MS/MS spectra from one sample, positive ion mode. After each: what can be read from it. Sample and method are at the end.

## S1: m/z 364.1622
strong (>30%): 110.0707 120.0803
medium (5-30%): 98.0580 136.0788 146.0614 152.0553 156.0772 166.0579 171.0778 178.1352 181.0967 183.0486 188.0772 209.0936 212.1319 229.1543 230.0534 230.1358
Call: Low-mass fragments fit 120.0803 C8H10N+. Often a marker: 120.0803 (phenylalanine immonium); isomers are possible. Formula: undetermined. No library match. tR 0.7 min.

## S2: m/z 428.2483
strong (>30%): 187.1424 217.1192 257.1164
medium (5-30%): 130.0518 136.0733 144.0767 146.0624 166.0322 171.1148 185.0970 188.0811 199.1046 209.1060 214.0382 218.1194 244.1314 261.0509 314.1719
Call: Formula: undetermined. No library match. tR 2.1 min.

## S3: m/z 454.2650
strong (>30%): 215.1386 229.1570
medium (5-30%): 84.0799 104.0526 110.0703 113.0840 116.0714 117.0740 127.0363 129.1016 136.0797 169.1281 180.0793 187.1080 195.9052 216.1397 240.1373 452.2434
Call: Low-mass fragments fit 116.0714 C5H10NO2+, 84.0799 C5H10N+. Often a marker: 84.0799 (lysine or pipecolate immonium); isomers are possible. Formula: undetermined. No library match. tR 2.1 min.

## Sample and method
Organism listed for the study: Homo sapiens
MS platform: maXis
Preparation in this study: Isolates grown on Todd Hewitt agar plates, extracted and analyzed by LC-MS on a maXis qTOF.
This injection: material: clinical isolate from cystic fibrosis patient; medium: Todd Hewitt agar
Dataset: CF Strains Todd Hewitt Agar
Tags: Cystic fibrosis, bacterial isolates
